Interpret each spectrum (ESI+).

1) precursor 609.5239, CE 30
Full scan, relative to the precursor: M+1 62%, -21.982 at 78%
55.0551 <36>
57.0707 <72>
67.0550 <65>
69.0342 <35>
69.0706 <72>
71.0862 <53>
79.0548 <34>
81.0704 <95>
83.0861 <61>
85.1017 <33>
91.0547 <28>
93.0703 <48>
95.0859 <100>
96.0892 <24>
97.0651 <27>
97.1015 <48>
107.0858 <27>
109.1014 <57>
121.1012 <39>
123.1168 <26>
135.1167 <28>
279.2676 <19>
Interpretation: By mass alone: 135.1167 C10H15+, 121.1012 C9H13+, 109.1014 C8H13+, 107.0858 C8H11+, 97.1015 C7H13+, 97.0651 C6H9O+, 95.0859 C7H11+, 93.0703 C7H9+, 91.0547 C7H7+, 85.1017 C6H13+, 83.0861 C6H11+, 81.0704 C6H9+, 79.0548 C6H7+, 71.0862 C5H11+, 69.0706 C5H9+, 69.0342 C4H5O+, 67.0550 C5H7+. tR 18.1 min.

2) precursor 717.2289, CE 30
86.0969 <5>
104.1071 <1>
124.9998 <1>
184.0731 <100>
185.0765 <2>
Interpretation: Not annotated. The spectrum may be mixed. tR 17.9 min.

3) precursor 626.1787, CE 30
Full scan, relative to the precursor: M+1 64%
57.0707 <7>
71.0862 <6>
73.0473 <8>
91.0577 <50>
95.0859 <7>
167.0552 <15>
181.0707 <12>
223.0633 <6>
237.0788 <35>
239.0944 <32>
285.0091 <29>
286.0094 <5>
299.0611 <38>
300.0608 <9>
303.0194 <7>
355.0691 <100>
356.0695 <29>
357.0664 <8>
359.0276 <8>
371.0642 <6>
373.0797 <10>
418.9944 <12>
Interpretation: Reads as siloxane background ion. tR 18.0 min.

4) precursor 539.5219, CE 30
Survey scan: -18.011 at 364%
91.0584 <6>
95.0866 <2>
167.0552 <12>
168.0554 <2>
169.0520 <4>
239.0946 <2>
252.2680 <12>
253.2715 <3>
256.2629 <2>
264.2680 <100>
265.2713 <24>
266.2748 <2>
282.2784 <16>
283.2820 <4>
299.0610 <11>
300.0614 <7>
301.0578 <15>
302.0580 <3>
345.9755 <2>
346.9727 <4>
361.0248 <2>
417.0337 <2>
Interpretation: Ion formula C34H68NO3+; adduct and structure open. What was isolated is the M+1 isotope of that ion. tR 18.0 min.

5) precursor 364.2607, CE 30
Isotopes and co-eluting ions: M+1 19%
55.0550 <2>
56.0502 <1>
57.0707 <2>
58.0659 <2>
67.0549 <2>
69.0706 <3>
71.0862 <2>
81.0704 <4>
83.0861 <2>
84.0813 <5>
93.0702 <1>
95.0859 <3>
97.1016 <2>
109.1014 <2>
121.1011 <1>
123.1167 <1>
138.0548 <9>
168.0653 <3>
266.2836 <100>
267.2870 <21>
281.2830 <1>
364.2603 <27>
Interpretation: Tentative composition C18H39NO4P+. tR 18.0 min.

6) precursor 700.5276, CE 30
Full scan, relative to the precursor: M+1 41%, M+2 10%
57.0343 <10> C3H5O+
57.0707 <10> C4H9+
67.0550 <27> C5H7+
69.0706 <28> C5H9+
81.0704 <41> C6H9+
83.0861 <29> C6H11+
93.0703 <14> C7H9+
95.0859 <41> C7H11+
97.0651 <15> C6H9O+
97.1015 <22> C7H13+
107.0857 <13> C8H11+
109.1014 <25> C8H13+
121.1012 <19> C9H13+
123.1168 <15>
135.1167 <17> C10H15+
266.2836 <17>
311.2574 <63>
312.2607 <14>
337.2730 <100>
338.2765 <27>
364.2604 <21> C22H36O4+•
390.2758 <11> C24H38O4+•
Interpretation: Ion formula C39H75NO7P+; adduct and structure open. Class: Glycerophospholipids. tR 18.1 min.

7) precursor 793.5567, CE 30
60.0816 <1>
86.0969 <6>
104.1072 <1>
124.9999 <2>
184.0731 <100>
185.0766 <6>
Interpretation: Tentative composition C45H79NO8P+. The spectrum may be mixed. tR 17.9 min.

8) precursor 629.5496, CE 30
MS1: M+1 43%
55.0551 <17> C4H7+
57.0707 <79> C4H9+
67.0550 <53> C5H7+
69.0706 <44> C5H9+
71.0862 <63> C5H11+
79.0548 <25> C6H7+
81.0704 <77> C6H9+
83.0860 <45> C6H11+
85.1017 <42> C6H13+
91.0546 <14> C7H7+
93.0703 <50> C7H9+
95.0859 <100> C7H11+
97.1015 <38> C7H13+
105.0701 <13> C8H9+
107.0857 <32> C8H11+
109.1013 <50> C8H13+
111.1170 <15> C8H15+
119.0855 <12> C9H11+
121.1012 <37> C9H13+
123.1168 <28>
135.1166 <22> C10H15+
341.3040 <24>
Interpretation: Tentative composition C41H73O4+. tR 18.0 min.

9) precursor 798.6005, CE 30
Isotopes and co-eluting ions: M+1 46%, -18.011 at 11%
60.0816 <1>
86.0969 <6> C5H12N+
104.1072 <1>
124.9998 <2>
184.0730 <100> C5H15NO4P+
185.0764 <11>
186.0773 <4>
Interpretation: Tentative composition C45H85NO8P+. tR 18.0 min.

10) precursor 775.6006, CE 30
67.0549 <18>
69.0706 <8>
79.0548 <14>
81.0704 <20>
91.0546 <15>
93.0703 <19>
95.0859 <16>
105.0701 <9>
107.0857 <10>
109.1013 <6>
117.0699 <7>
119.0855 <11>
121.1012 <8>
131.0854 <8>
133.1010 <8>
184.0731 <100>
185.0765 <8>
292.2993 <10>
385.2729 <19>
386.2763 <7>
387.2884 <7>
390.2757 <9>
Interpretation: By mass alone: 133.1010 C10H13+, 131.0854 C10H11+, 121.1012 C9H13+, 119.0855 C9H11+, 117.0699 C9H9+, 109.1013 C8H13+, 107.0857 C8H11+, 105.0701 C8H9+, 95.0859 C7H11+, 93.0703 C7H9+, 91.0546 C7H7+, 81.0704 C6H9+, 79.0548 C6H7+, 69.0706 C5H9+, 67.0549 C5H7+. The spectrum may be mixed. tR 18.1 min.

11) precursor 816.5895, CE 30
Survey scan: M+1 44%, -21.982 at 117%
60.0816 <2>
86.0969 <7> C5H12N+
95.0859 <1>
124.9998 <2>
184.0732 <100>
185.0765 <3>
Interpretation: Tentative composition C46H84NNaO7P+. tR 17.9 min.

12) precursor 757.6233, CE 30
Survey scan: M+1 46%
60.0816 <1>
86.0969 <5> C5H12N+
104.1073 <1>
124.9998 <2>
146.9815 <2>
184.0731 <100> C5H15NO4P+
185.0764 <3>
Interpretation: C43H86N2O6P+; most likely C43H85N2O6P as [M+H]+. No structure assigned. Class: Sphingolipids. tR 17.9 min.

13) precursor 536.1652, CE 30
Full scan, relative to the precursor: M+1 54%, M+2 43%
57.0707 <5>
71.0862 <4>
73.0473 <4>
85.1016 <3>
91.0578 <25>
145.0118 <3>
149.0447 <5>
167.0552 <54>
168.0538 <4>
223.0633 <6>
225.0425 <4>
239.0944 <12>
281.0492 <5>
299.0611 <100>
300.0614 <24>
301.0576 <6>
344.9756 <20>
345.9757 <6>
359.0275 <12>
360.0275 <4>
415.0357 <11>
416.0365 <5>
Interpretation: Reads as siloxane background ion. tR 18.0 min.

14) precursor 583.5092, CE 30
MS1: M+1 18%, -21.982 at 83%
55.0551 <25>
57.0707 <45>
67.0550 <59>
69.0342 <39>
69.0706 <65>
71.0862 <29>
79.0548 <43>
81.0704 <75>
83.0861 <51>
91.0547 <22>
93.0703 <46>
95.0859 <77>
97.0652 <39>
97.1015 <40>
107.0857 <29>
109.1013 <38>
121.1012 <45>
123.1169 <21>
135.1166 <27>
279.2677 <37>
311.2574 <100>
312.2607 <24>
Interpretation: By mass alone: 135.1166 C10H15+, 121.1012 C9H13+, 109.1013 C8H13+, 107.0857 C8H11+, 97.1015 C7H13+, 97.0652 C6H9O+, 95.0859 C7H11+, 93.0703 C7H9+, 91.0547 C7H7+, 83.0861 C6H11+, 81.0704 C6H9+, 79.0548 C6H7+, 71.0862 C5H11+, 69.0706 C5H9+, 69.0342 C4H5O+, 67.0550 C5H7+. tR 18.1 min.

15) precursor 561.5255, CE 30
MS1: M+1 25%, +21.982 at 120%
55.0551 <42> C4H7+
57.0707 <65> C4H9+
67.0550 <74> C5H7+
69.0342 <60> C4H5O+
69.0706 <92> C5H9+
71.0862 <45> C5H11+
79.0548 <36> C6H7+
81.0704 <96> C6H9+
83.0860 <79> C6H11+
85.1017 <31> C6H13+
93.0703 <51> C7H9+
95.0859 <100> C7H11+
97.0651 <59> C6H9O+
97.1015 <55> C7H13+
107.0857 <41> C8H11+
109.1014 <59> C8H13+
111.1170 <23> C8H15+
121.1012 <49> C9H13+
123.1168 <23>
135.1167 <40> C10H15+
149.1324 <19> C11H17+
279.2677 <50>
Interpretation: Tentative composition C37H69O3+. tR 18.0 min.

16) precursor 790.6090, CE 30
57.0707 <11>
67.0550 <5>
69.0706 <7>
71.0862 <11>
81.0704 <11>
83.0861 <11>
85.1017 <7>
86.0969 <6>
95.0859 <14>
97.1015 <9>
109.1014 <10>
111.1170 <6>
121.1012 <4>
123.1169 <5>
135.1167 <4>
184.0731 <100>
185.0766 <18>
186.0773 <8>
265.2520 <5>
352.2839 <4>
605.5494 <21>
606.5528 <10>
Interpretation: By mass alone: 111.1170 C8H15+, 109.1014 C8H13+, 97.1015 C7H13+, 95.0859 C7H11+, 86.0969 C5H12N+, 85.1017 C6H13+, 83.0861 C6H11+, 81.0704 C6H9+, 71.0862 C5H11+, 69.0706 C5H9+. The spectrum may be mixed. tR 18.1 min.

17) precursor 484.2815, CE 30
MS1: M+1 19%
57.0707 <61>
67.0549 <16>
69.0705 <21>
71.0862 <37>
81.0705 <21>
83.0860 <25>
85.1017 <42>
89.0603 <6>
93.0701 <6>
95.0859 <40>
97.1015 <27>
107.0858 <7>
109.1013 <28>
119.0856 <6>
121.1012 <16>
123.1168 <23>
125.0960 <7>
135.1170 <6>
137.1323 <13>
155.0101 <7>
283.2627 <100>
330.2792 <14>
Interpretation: By mass alone: 137.1323 C10H17+, 135.1170 C10H15+, 125.0960 C8H13O+, 121.1012 C9H13+, 119.0856 C9H11+, 109.1013 C8H13+, 107.0858 C8H11+, 97.1015 C7H13+, 95.0859 C7H11+, 93.0701 C7H9+, 89.0603 C4H9O2+, 85.1017 C6H13+, 83.0860 C6H11+, 81.0705 C6H9+, 71.0862 C5H11+, 69.0705 C5H9+, 67.0549 C5H7+. tR 18.1 min.

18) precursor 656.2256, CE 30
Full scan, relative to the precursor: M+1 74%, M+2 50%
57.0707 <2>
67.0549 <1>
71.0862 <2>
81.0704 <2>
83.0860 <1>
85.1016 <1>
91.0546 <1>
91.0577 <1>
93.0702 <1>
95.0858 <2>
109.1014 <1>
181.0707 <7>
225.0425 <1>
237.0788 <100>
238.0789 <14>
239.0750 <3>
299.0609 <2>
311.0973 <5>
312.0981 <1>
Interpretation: No confident match or formula. tR 18.0 min.

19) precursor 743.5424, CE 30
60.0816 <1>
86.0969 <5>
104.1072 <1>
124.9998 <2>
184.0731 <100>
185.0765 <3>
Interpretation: Likely the lipid PE 36:3 (C41H76NO8P, [M+H]+). What was isolated is the M+1 isotope of that ion. The spectrum may be mixed. tR 18.0 min.

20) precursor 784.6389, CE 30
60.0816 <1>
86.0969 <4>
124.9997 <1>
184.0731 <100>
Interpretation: Likely the lipid SM 40:3;O2 (C45H87N2O6P, [M+H]+). What was isolated is the M+1 isotope of that ion. The spectrum may be mixed. tR 18.1 min.

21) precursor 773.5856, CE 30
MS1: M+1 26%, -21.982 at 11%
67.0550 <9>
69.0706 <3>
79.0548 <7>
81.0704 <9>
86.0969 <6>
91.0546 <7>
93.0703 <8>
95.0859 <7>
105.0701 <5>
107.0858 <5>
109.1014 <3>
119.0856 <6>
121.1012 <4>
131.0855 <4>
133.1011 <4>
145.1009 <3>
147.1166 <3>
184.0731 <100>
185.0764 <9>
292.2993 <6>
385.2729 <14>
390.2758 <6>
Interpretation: By mass alone: 119.0856 C9H11+, 105.0701 C8H9+, 95.0859 C7H11+, 93.0703 C7H9+, 91.0546 C7H7+, 86.0969 C5H12N+, 81.0704 C6H9+, 79.0548 C6H7+, 67.0550 C5H7+. tR 18.0 min.

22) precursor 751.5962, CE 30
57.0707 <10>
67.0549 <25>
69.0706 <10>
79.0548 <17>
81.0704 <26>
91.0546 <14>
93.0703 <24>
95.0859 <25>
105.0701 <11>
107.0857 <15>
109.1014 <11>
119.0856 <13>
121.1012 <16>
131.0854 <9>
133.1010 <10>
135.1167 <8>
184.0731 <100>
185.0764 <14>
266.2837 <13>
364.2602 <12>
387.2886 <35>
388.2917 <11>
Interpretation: By mass alone: 135.1167 C10H15+, 133.1010 C10H13+, 131.0854 C10H11+, 121.1012 C9H13+, 119.0856 C9H11+, 109.1014 C8H13+, 107.0857 C8H11+, 105.0701 C8H9+, 95.0859 C7H11+, 93.0703 C7H9+, 91.0546 C7H7+, 81.0704 C6H9+, 79.0548 C6H7+, 69.0706 C5H9+, 67.0549 C5H7+. The spectrum may be mixed. tR 18.1 min.

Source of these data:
Sample origin: Cricetulus griseus
Acquired on: Thermo Q Exactive Orbitrap
Extract: acidified chloroform/methanol (1:2)
Material: Golgi membrane from CHO cells
Sample metadata: Golgi membrane sample; chromatography: Reversed phase; ACQUITY BEH C8 column (2.1 × 100 mm, 1.7 µm)
Data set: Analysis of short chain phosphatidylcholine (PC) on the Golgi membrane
